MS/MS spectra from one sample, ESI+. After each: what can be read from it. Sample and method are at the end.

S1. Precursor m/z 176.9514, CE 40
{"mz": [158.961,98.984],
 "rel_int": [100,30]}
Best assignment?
Reads as inorganic or metal-containing ion. Estimated probability 0.80. The spectrum may be mixed. Retention time: 11.0 min.

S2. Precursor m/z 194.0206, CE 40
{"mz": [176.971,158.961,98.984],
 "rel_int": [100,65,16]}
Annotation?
Reads as inorganic or metal-containing ion. Estimated probability 0.80. The spectrum may be mixed. Retention time: 11.0 min.

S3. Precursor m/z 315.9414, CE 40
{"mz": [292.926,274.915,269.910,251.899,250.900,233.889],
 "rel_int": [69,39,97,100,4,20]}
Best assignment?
Reads as inorganic or metal-containing ion. Estimated probability 0.80. Retention time: 11.0 min.

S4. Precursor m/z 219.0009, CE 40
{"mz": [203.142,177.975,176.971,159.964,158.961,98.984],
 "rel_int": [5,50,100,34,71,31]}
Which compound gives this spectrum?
Reads as inorganic or metal-containing ion. Estimated probability 0.80. Retention time: 11.0 min.

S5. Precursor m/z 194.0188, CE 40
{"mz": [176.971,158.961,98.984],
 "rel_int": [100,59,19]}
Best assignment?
Reads as inorganic or metal-containing ion. Estimated probability 0.80. The spectrum may be mixed. Retention time: 11.0 min.

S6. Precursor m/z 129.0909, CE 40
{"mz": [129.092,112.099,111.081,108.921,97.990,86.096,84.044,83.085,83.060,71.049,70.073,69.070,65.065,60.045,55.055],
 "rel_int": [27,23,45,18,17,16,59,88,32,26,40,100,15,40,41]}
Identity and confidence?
Precursor loses H2O to 111.081, CH2O2 to 83.085, C2H4O2 to 69.070. Low-mass fragments fit 111.081 C7H11O+, 84.044 C4H6NO+, 83.085 C6H11+, 83.060 C4H7N2+, 71.049 C4H7O+, 69.070 C5H9+, 60.045 C2H6NO+, 55.055 C4H7+. Commonly read as 84.044 (glutamate or glutamine fragment), though other structures fit. Retention time: 11.0 min.

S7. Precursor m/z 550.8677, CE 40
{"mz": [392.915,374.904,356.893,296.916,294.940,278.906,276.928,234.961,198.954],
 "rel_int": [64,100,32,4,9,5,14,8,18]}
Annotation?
Reads as inorganic or metal-containing ion. Estimated probability 0.80. Retention time: 11.0 min.

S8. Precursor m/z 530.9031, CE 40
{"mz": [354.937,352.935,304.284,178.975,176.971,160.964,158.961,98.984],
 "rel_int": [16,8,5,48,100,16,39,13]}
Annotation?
Reads as inorganic or metal-containing ion. Estimated probability 0.80. Retention time: 11.0 min.

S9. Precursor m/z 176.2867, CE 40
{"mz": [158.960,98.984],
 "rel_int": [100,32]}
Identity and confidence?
Reads as inorganic or metal-containing ion. Estimated probability 0.80. The spectrum may be mixed. Retention time: 11.0 min.

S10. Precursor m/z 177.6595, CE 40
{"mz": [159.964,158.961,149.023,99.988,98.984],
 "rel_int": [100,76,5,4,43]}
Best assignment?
Reads as inorganic or metal-containing ion. Estimated probability 0.80. The spectrum may be mixed. Retention time: 11.0 min.

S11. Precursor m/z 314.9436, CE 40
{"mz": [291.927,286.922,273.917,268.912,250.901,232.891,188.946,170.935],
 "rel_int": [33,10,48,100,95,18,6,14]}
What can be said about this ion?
Reads as inorganic or metal-containing ion. Estimated probability 0.80. Retention time: 11.0 min.

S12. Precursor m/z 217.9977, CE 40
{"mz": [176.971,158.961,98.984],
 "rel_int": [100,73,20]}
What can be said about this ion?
Tentative composition C3H10NO6P2+. Likely class: Organic phosphonic acids and derivatives. Estimated probability 0.68. Retention time: 11.0 min.
Assigned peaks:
  m/z 158.961 CH5O5P2+ (C2H5NO lost)
  m/z 176.971 CH7O6P2+ (C2H3N lost)

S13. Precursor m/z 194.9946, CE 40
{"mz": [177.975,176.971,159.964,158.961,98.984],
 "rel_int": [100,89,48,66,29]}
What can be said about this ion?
Reads as inorganic or metal-containing ion. Estimated probability 0.80. The spectrum may be mixed. Retention time: 11.0 min.

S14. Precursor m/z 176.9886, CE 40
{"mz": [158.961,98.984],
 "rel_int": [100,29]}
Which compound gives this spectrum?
Reads as inorganic or metal-containing ion. Estimated probability 0.80. The spectrum may be mixed. Retention time: 11.0 min.

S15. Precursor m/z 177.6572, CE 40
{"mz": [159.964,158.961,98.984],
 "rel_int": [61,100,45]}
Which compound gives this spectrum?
Reads as inorganic or metal-containing ion. Estimated probability 0.80. The spectrum may be mixed. Retention time: 11.0 min.

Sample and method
Instrument: Thermo Q Exactive HF-X Orbitrap
Study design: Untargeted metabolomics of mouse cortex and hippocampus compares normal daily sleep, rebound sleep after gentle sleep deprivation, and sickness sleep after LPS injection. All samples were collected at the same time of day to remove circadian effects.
Method: data-dependent MS/MS, positive mode
Run type: pooled QC
Sample: chromatography: HILIC; SeQuant ZIC- pHILIC (150 x 2.1mm,5um); material: Brain
Title: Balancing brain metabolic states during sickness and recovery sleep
